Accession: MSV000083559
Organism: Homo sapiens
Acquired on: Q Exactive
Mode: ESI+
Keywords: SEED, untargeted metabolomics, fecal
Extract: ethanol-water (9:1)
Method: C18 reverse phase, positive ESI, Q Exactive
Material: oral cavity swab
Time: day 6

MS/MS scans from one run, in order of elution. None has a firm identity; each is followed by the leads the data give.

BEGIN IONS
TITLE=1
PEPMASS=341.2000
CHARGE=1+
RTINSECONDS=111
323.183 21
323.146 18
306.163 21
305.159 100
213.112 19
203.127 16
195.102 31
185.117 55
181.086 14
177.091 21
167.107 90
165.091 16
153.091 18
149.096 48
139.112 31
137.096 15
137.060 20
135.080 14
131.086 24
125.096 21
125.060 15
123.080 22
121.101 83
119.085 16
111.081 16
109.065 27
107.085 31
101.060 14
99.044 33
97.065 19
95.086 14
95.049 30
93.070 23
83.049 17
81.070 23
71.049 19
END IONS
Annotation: By mass alone: 131.086 C10H11+, 119.085 C9H11+, 107.085 C8H11+, 95.086 C7H11+, 93.070 C7H9+, 81.070 C6H9+.

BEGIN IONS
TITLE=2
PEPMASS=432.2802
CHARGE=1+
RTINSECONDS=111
415.254 10 C18H39O10+ (NH3 lost)
177.112 15 C8H17O4+
134.089 3
133.086 61
90.063 4
89.060 100 C4H9O2+
87.044 5 C4H7O2+
END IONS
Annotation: Likely Nonaethylene glycol, OCCOCCOCCOCCOCCOCCOCCOCCOCCO (C18H38O10, [M+NH4]+).
Candidates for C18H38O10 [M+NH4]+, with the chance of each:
- Nonaethylene glycol, OCCOCCOCCOCCOCCOCCOCCOCCOCCO 0.88
- not listed 0.12

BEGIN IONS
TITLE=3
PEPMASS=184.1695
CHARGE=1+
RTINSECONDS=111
184.170 74 precursor
167.107 15
165.091 24
149.096 8
147.080 11
143.107 12
142.123 8 C8H16NO+ (C3H6 lost)
141.055 9
139.112 20 C9H15O+ (C2H7N lost)
139.075 12
137.096 18
127.075 9
125.096 28
125.060 35
123.117 19 C9H15+ (C2H7NO lost)
123.080 47
123.044 11
121.101 48
119.086 16
109.101 10 C8H13+ (C3H9NO lost)
109.065 15
107.086 27 C8H11+ (C3H11NO lost)
107.049 9
99.080 9 C6H11O+ (C5H11N lost)
99.044 26
97.065 21 C6H9O+ (C5H13N lost)
95.086 28 C7H11+ (C4H11NO lost)
95.049 21 C6H7O+ (C5H15N lost)
93.070 20 C7H9+ (C4H13NO lost)
85.065 9 C5H9O+ (C6H13N lost)
83.049 9 C5H7O+
81.070 31 C6H9+
79.054 9 C6H7+
74.060 100 C3H8NO+
71.049 23 C4H7O+
67.055 8 C5H7+
END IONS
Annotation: Likely formula C11H21NO ([M+H]+, ion C11H22NO+).

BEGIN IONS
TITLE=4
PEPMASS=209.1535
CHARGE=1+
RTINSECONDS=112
209.154 23 precursor
191.143 19 C13H19O+ (H2O lost)
191.107 40
178.050 14
173.132 28 C13H17+ (2 H2O lost)
163.112 14 C11H15O+ (C2H6O lost)
153.091 37 C9H13O2+ (C4H8 lost)
151.112 50 C10H15O+ (C3H6O lost)
151.075 40 C9H11O2+ (C4H10 lost)
150.100 27
149.132 15 C11H17+ (C2H4O2 lost)
149.096 69
145.101 15 C11H13+ (C2H8O2 lost)
135.080 16
133.101 47
131.086 37 C10H11+ (C3H10O2 lost)
127.075 21 C7H11O2+ (C6H10 lost)
125.096 22
123.080 44
121.101 24
121.065 13 C8H9O+ (C5H12O lost)
119.086 29 C9H11+ (C4H10O2 lost)
111.080 19 C7H11O+ (C6H10O lost)
109.101 20 C8H13+
109.065 36 C7H9O+
107.086 40 C8H11+
105.070 22 C8H9+
99.080 57 C6H11O+
99.044 100 C5H7O2+
95.086 16 C7H11+
95.049 12 C6H7O+
93.070 38 C7H9+
85.065 16 C5H9O+
81.070 21 C6H9+
71.049 51 C4H7O+
69.034 16 C4H5O+
END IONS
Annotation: Likely formula C13H20O2 ([M+H]+, ion C13H21O2+).

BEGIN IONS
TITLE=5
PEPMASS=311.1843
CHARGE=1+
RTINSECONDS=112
311.183 54 precursor
275.200 41
225.112 28 C12H17O4+ (C5H10O lost)
223.097 29 C12H15O4+ (C5H12O lost)
212.092 50
209.117 57 C12H17O3+
194.081 39
189.127 85 C13H17O+
181.086 42 C10H13O3+
165.127 42 C11H17O+
163.112 29 C11H15O+
155.107 43 C9H15O2+
153.091 30 C9H13O2+
149.096 53
147.117 28 C11H15+
135.080 36
133.101 33
127.112 65 C8H15O+
127.075 34 C7H11O2+
125.096 77
125.060 53 C7H9O2+
123.080 100
121.101 30
119.086 37 C9H11+
109.065 48 C7H9O+
107.086 51 C8H11+
99.080 32 C6H11O+
99.044 92 C5H7O2+
97.065 28 C6H9O+
95.086 42 C7H11+
95.049 30 C6H7O+
93.070 42 C7H9+
83.049 32 C5H7O+
81.070 30 C6H9+
71.049 56 C4H7O+
69.034 32 C4H5O+
END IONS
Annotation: Best ion formula, uncertain: C17H27O5+.

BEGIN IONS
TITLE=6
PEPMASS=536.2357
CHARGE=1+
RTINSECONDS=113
447.346 10
387.144 22 C21H23O7+
321.135 8
305.091 9
303.122 9
287.080 16 C15H13NO5+•
281.135 10
272.100 17
271.099 15
219.101 10 C13H15O3+
214.115 9
213.112 100 C11H17O4+
195.102 48 C11H15O3+
194.090 20
193.086 28 C11H13O3+
181.050 30 C9H9O4+
167.070 69 C9H11O3+
163.075 35 C10H11O2+
163.060 31 C6H11O5+
162.063 38
161.060 59 C10H9O2+
153.054 19 C8H9O3+
145.050 60 C6H9O4+
138.063 31
137.060 74 C8H9O2+
134.068 9
133.065 14 C9H9O+
127.039 96 C6H7O3+
109.028 12 C6H5O2+
107.049 10 C7H7O+
105.070 9 C8H9+
103.039 71 C4H7O3+
99.044 15 C5H7O2+
97.028 22 C5H5O2+
87.044 12 C4H7O2+
85.028 58 C4H5O2+
END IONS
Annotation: Likely formula C23H34O13 ([M+NH4]+, ion C23H38NO13+).

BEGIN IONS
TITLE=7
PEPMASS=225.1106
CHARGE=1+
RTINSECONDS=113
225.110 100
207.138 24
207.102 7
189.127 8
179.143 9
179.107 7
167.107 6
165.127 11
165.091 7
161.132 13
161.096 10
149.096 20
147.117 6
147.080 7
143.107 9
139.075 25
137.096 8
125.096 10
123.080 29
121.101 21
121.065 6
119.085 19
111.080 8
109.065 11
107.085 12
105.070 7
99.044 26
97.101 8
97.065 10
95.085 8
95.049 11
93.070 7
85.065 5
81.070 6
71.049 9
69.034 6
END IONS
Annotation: Precursor loses CH2O2 to 179.107. By mass alone: 147.117 C11H15+, 119.085 C9H11+, 107.085 C8H11+, 105.070 C8H9+, 97.101 C7H13+, 95.085 C7H11+, 93.070 C7H9+, 81.070 C6H9+.

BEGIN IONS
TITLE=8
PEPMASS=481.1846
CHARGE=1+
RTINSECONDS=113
315.122 14 C18H19O5+
298.115 3
297.112 17 C18H17O4+
285.112 11 C17H17O4+
265.085 13 C17H13O3+
161.060 3
138.063 8
137.060 100 C8H9O2+
END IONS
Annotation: Best ion formula, uncertain: C27H29O8+.

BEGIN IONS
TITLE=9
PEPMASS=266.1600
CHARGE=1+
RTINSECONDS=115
249.147 31
249.111 42
232.126 11
231.138 14
231.122 78 C11H19O5+ (H2O + NH3 lost)
231.101 10
221.154 33
221.119 10
214.116 14
213.112 100 C11H17O4+ (2 H2O + NH3 lost)
209.116 12
203.143 27
191.107 24
189.127 10
189.091 15
185.132 26
175.097 72 C8H15O4+ (C3H9NO2 lost)
173.096 16
171.117 19
167.107 10 C10H15O2+ (CH9NO4 lost)
161.132 19
161.096 14
157.086 30 C8H13O3+
149.096 11
145.101 21
139.075 20 C8H11O2+
131.086 14 C10H11+
125.060 30 C7H9O2+
123.080 14
111.080 38 C7H11O+
109.065 19 C7H9O+
107.085 11 C8H11+
99.044 35 C5H7O2+
97.065 11 C6H9O+
93.070 11 C7H9+
83.086 46 C6H11+
END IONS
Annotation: A weak lead: MG 8:1;O2, C11H20O6, [M+NH4]+.

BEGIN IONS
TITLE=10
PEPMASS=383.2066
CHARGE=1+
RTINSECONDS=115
383.205 100 precursor
366.197 1
365.195 8 C18H30NaO6+ (H2O lost)
365.157 2
325.160 1 C15H26NaO6+ (C3H6O lost)
323.183 1 C16H28NaO5+ (C2H4O2 lost)
283.152 1
251.126 1 C12H20NaO4+
249.147 1
239.125 2 C11H20NaO4+
227.089 1 C9H16NaO5+
211.095 1 C9H16NaO4+
209.116 1
181.085 2
167.069 2 C9H11O3+
165.090 1 C10H13O2+
165.053 1 C7H10NaO3+
153.090 1 C9H13O2+
149.096 1
140.068 1
135.081 1
125.096 1
125.060 1 C7H9O2+
123.080 2
123.042 1 C5H8NaO2+
111.080 1 C7H11O+
109.065 2 C7H9O+
107.086 1 C8H11+
105.070 1 C8H9+
99.044 3 C5H7O2+
97.065 1 C6H9O+
95.085 1 C7H11+
95.049 2 C6H7O+
83.049 1 C5H7O+
81.070 1 C6H9+
71.049 1 C4H7O+
END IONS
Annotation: Best ion formula, uncertain: C18H32NaO7+. This scan alone may not settle the call.

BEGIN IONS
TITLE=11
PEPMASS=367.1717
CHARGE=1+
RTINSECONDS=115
367.173 100 precursor
349.200 3
349.162 4 C17H26NaO6+ (H2O lost)
309.167 2 C15H26NaO5+ (C2H2O2 lost)
267.156 2 C13H24NaO4+
251.126 1 C12H20NaO4+
249.111 2
235.129 1
234.124 7
231.102 1 C14H15O3+
219.101 1
211.094 2 C9H16NaO4+
207.100 1 C10H16NaO3+
195.101 2 C11H15O3+
189.112 7 C9H17O4+
171.102 1 C9H15O3+
167.069 2 C9H11O3+
165.091 2 C10H13O2+
153.091 1 C9H13O2+
149.096 1
135.080 2
133.101 1
127.076 1 C7H11O2+
125.096 4
123.080 2
111.080 1 C7H11O+
109.101 2 C8H13+
109.065 2 C7H9O+
107.085 2 C8H11+
99.044 4 C5H7O2+
97.101 1 C7H13+
97.065 1 C6H9O+
95.086 1 C7H11+
95.049 2 C6H7O+
93.070 1 C7H9+
83.049 1 C5H7O+
END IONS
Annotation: Best ion formula, uncertain: C17H28NaO7+.

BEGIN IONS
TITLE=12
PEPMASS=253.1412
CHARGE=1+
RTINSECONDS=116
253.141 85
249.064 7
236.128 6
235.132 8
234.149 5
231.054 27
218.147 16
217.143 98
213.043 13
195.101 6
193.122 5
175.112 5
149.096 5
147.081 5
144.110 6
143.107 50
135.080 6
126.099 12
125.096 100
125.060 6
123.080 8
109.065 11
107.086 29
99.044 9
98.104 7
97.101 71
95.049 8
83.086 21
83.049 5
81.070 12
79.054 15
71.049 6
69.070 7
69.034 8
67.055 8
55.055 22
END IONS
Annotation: By mass alone: 97.101 C7H13+, 83.086 C6H11+, 81.070 C6H9+, 69.070 C5H9+, 67.055 C5H7+, 55.055 C4H7+. Formula candidates: C12H22NaO4+ (83% of fragment height).

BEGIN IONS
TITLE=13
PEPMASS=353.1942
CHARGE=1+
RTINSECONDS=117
353.194 100 precursor
335.184 1 C17H28NaO5+ (H2O lost)
335.146 1
318.141 1
317.139 5
285.113 2
239.107 1
221.114 1
220.109 4
207.101 1
207.081 1
205.086 1
193.086 1 C11H13O3+
188.083 2 C12H12O2+•
187.076 1 C12H11O2+
181.101 1 C14H13+
173.081 1 C8H13O4+
169.049 2 C8H9O4+
167.070 4 C9H11O3+
165.091 1 C10H13O2+
159.081 1 C11H11O+
155.071 1 C8H11O3+
141.055 4 C7H9O3+
137.060 1 C8H9O2+
135.081 1
125.060 1 C7H9O2+
123.080 1
113.060 1 C6H9O2+
109.065 1 C7H9O+
107.086 1 C8H11+
99.044 2 C5H7O2+
97.065 1 C6H9O+
95.086 1 C7H11+
95.049 1 C6H7O+
93.070 1 C7H9+
71.049 1 C4H7O+
END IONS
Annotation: Best ion formula, uncertain: C17H30NaO6+. This scan alone may not settle the call.

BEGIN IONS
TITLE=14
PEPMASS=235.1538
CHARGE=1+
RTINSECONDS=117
218.147 7
217.143 46 C11H21O4+ (H2O lost)
217.123 4
175.112 4
175.076 3
150.128 7
148.112 5
143.107 31 C8H15O2+ (C3H8O3 lost)
126.099 10
125.096 100
123.080 5
109.065 4
108.089 3
107.086 31 C8H11+
99.044 3
98.104 7
97.101 93 C7H13+
87.044 7 C4H7O2+
83.086 30 C6H11+
83.049 4
81.070 13 C6H9+
79.054 20 C6H7+
69.070 8 C5H9+
69.034 8 C4H5O+
67.055 9 C5H7+
57.034 4
55.055 30 C4H7+
END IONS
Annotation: A weak lead: MG 8:0;O, C11H22O5, [M+H]+.

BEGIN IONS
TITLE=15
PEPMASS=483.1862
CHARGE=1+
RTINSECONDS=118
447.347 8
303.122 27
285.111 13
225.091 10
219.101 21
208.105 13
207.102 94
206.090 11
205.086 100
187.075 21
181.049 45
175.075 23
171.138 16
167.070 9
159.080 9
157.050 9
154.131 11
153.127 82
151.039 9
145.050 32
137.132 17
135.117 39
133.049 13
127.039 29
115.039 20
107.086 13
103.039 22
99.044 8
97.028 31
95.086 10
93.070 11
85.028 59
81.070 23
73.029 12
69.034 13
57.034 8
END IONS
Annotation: Precursor loses C6H12O6 to 303.122. By mass alone: 137.132 C10H17+, 135.117 C10H15+, 115.039 C5H7O3+, 107.086 C8H11+, 103.039 C4H7O3+, 95.086 C7H11+, 93.070 C7H9+, 85.028 C4H5O2+, 81.070 C6H9+, 73.029 C3H5O2+, 57.034 C3H5O+. Formula candidates: C23H31O11+ (100% of fragment height).

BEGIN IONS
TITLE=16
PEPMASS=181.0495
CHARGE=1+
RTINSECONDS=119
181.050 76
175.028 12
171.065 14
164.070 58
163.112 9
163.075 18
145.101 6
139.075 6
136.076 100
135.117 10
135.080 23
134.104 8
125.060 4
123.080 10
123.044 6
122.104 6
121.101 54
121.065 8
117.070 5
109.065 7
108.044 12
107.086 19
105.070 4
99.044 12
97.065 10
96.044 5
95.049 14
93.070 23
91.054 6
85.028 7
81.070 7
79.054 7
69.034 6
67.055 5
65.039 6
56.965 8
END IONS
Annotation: Ion formula C9H9O4+; adduct and structure open. Much of the strong signal is not assigned to this ion.
